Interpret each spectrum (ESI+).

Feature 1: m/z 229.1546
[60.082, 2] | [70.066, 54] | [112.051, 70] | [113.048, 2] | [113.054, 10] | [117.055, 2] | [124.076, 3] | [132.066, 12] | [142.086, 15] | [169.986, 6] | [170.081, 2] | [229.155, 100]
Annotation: Tentative composition C11H21N2O3+. RT 0.3 min.

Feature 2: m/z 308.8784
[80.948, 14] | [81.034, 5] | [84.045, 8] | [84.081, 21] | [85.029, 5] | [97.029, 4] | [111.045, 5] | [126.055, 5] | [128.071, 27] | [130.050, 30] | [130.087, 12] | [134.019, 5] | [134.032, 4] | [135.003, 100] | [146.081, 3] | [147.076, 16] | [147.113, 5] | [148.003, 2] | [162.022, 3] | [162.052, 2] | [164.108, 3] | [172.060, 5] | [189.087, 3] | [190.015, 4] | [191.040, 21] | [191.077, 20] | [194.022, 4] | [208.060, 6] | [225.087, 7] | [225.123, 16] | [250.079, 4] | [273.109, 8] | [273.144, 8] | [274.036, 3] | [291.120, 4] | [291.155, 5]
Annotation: Small ions: 84.081 C5H10N+. Commonly read as 84.081 (lysine or pipecolate immonium), though other structures fit. No formula scored well. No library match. RT 0.3 min.

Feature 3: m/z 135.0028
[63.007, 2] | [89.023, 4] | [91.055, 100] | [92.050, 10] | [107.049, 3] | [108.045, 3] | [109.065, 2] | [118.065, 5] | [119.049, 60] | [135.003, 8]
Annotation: No formula scored well. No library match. RT 0.4 min.

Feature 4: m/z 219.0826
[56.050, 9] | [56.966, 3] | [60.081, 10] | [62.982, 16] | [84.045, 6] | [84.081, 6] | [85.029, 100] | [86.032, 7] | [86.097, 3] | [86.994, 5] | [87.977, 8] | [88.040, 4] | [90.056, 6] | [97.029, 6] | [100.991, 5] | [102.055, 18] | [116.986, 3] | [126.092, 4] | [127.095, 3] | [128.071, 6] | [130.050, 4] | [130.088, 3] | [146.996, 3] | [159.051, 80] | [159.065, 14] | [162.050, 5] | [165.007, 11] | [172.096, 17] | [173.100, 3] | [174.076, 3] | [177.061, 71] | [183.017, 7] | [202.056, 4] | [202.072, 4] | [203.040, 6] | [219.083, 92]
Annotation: No formula scored well. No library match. RT 0.4 min.

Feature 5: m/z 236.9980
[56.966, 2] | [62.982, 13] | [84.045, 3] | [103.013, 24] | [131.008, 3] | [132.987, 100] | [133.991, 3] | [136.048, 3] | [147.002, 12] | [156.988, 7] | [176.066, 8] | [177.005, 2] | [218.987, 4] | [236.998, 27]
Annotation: Likely inorganic or metal-containing ion. A better scan would help confirm this. RT 0.4 min.

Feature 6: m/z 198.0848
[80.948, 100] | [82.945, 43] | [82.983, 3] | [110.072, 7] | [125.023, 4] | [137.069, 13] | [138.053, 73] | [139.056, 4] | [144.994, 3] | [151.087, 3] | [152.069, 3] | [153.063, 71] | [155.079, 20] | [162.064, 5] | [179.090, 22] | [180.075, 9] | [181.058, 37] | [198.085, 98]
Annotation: [M+Na]+ of C6H13N3O3: Citrulline, NC(=O)NCCCC(N)C(=O)O. Class: Carboxylic acids and derivatives. RT 0.4 min.
Fragment ions: 110.072 = C5H8N3+ (loss of CH5NaO3); 137.069 = C5H10N2NaO+ (loss of CH3NO2); 138.053 = C5H9NNaO2+ (loss of CH4N2O); 153.063 = C5H10N2NaO2+ (loss of CH3NO); 155.079 = C5H12N2NaO2+ (loss of HNCO); 180.075 = C6H11N3NaO2+ (loss of H2O); 181.058 = C6H10N2NaO3+ (loss of NH3); 198.085 = precursor
Possible structures for C6H13N3O3 [M+Na]+ (probability): Citrulline, NC(=O)NCCCC(N)C(=O)O, p=0.95; not listed, p=0.05

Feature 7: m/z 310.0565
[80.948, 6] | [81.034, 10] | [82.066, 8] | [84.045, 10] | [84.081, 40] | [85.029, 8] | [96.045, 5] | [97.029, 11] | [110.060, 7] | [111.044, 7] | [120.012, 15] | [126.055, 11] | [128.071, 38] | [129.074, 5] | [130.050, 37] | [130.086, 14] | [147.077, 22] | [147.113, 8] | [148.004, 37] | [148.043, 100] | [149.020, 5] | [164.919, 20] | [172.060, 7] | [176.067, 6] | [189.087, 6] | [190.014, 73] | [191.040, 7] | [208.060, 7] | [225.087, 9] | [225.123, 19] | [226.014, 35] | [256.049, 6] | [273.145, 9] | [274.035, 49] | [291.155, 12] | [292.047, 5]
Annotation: Precursor loses 2 H2O to 274.035, C6H10O5 to 148.004. Small ions: 147.077 C5H11N2O3+, 130.050 C5H8NO3+, 126.055 C6H8NO2+, 111.044 C6H7O2+, 110.060 C6H8NO+, 97.029 C5H5O2+, 85.029 C4H5O2+, 84.081 C5H10N+, 82.066 C5H8N+, 81.034 C5H5O+. Commonly read as 84.081 (lysine or pipecolate immonium), though other structures fit. Formula candidates: C8H17NNaO8S+ 0.21. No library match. RT 0.4 min.

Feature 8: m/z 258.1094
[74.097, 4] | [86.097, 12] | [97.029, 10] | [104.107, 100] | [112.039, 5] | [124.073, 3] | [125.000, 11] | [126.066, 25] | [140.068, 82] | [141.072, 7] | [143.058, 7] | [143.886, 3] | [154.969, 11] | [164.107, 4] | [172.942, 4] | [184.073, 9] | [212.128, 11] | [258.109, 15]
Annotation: Ion formula C8H21NO6P+; adduct and structure open. RT 0.4 min.

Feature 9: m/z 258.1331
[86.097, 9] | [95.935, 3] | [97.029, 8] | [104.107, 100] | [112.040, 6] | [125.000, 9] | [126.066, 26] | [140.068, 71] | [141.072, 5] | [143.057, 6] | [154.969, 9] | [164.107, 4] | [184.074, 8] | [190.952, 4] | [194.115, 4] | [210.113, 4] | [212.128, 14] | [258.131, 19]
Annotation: Ion formula C12H20NO5+; adduct and structure open. Class: Carboxylic acids and derivatives. A better scan would help confirm this. RT 0.4 min.
Fragment ions: 86.097 = C5H12N+; 97.029 = C5H5O2+; 104.107 = C5H14NO+; 112.040 = C5H6NO2+; 212.128 = C11H18NO3+ (loss of CH2O2)

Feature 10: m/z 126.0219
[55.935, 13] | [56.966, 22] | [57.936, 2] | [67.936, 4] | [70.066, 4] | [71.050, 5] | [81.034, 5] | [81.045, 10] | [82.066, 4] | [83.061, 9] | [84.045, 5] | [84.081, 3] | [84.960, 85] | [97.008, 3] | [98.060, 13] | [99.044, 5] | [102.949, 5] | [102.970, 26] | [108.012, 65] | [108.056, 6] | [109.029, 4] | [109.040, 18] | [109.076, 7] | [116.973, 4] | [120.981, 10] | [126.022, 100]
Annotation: [M+H]+ of C2H7NO3S, probably Taurine, NCCS(=O)(=O)O. RT 0.4 min.

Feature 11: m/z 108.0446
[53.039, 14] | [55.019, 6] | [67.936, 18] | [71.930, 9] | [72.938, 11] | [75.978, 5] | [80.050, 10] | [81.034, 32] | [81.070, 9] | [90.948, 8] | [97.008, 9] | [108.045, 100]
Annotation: Ion formula C6H6NO+; adduct and structure open. Possibly formed in the source. RT 0.4 min.

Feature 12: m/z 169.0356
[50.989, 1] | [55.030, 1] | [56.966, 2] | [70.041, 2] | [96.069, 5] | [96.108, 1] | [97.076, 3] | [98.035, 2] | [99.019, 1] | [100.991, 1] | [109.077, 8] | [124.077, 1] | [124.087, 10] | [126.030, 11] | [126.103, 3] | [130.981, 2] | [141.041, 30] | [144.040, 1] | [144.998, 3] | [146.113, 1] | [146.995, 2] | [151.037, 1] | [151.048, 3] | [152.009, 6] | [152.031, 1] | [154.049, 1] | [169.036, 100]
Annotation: [M+H]+ of C5H4N4O3, probably Uric acid, O=c1[nH]c(=O)c2[nH]c(O)nc2[nH]1. Class: Imidazopyrimidines. RT 0.4 min.
Fragment ions: 98.035 = C3H4N3O+ (loss of C2HNO2); 126.030 = C4H4N3O2+ (loss of HNCO); 141.041 = C4H5N4O2+ (loss of CO); 169.036 = precursor
Possible structures for C5H4N4O3 [M+H]+ (probability): Uric acid, O=c1[nH]c(=O)c2[nH]c(O)nc2[nH]1, p=0.85; 2,4-dihydro-1H-pyrazolo[4,3-d]pyrimidine-3,5,7-trione, O=c1[nH]c(=O)c2[nH][nH]c(=O)c2[nH]1, p=0.04; not listed, p=0.11

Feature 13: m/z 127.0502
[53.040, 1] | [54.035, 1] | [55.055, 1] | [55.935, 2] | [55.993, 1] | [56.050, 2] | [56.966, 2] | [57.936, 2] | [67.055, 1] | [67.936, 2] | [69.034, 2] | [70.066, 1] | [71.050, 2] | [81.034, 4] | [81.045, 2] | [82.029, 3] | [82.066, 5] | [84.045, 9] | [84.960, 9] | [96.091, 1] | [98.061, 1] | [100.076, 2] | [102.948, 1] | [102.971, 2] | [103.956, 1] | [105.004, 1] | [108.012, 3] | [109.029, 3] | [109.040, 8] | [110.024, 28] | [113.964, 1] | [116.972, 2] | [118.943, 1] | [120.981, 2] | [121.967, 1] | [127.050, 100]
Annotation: [M+H]+ of C5H6N2O2, probably Thymine, Cc1cnc(O)nc1O. Class: Diazines. RT 0.5 min.
Fragment ions: 54.035 = C3H4N+ (loss of C2H3NO2); 55.055 = C4H7+ (loss of CN2O2); 56.050 = C3H6N+ (loss of C2HNO2); 69.034 = C4H5O+ (loss of CH2N2O); 71.050 = C4H7O+ (loss of CN2O); 81.045 = C4H5N2+ (loss of CH2O2); 82.029 = C4H4NO+ (loss of CH3NO); 84.045 = C4H6NO+ (loss of HNCO); 109.040 = C5H5N2O+ (loss of H2O); 110.024 = C5H4NO2+ (loss of NH3); 127.050 = precursor
Possible structures for C5H6N2O2 [M+H]+ (probability): Thymine, Cc1cnc(O)nc1O, p=0.80; 5-methyl-1,2-dihydropyridazine-3,4-dione, Cc1c[nH][nH]c(=O)c1=O, p=0.03; not listed, p=0.17

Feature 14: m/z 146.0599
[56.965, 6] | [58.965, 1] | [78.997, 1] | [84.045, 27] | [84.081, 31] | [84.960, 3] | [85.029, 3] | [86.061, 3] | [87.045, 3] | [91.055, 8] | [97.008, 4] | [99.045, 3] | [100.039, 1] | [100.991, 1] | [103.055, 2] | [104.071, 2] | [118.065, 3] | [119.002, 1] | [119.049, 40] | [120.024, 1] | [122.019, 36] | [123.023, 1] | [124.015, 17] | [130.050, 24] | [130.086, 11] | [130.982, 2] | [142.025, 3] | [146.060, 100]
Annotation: Ion formula C9H8NO+; adduct and structure open. A better scan would help confirm this. RT 0.5 min.

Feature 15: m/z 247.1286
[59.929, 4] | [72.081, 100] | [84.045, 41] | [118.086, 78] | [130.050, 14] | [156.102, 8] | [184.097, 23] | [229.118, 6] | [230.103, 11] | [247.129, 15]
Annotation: [M+H]+ of C10H18N2O5, probably gamma-glutamylvaline, CC(C)C(NC(=O)CCC(N)C(=O)O)C(=O)O. Class: Carboxylic acids and derivatives. RT 0.5 min.
Fragment ions: 72.081 = C4H10N+ valine immonium; 84.045 = C4H6NO+; 118.086 = C5H12NO2+ (*NC(C(=O)O)C(C)C); 130.050 = C5H8NO3+ (*C(=O)CCC(N)C(=O)O); 156.102 = C8H14NO2+ (loss of C2H5NO3); 184.097 = C9H14NO3+ (loss of CH5NO2); 229.118 = C10H17N2O4+ (loss of H2O); 230.103 = C10H16NO5+ (loss of NH3); 247.129 = precursor
Possible structures for C10H18N2O5 [M+H]+ (probability): gamma-glutamylvaline, CC(C)C(NC(=O)CCC(N)C(=O)O)C(=O)O, p=0.71; 2-amino-5-[[(1S)-1-carboxybutyl]amino]-5-oxopentanoic acid, CCCC(NC(=O)CCC(N)C(=O)O)C(=O)O, p=0.04; not listed, p=0.25

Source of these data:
Sample origin: Rattus norvegicus
Instrument: Q Exactive
Sample: strain: Sprague Dawley; material: blood plasma; extract: methanol-water methanol-water (4:1); treatment: prebiotic diet (GOS and polydextrose); sleep: ad libitum; time: time point 4; latitude and longitude as deposited: 42.06 N, 87.67 W; method: C18 reverse phase, positive mode, Q Exactive
Project: ONR Primary - Stool and Plasma
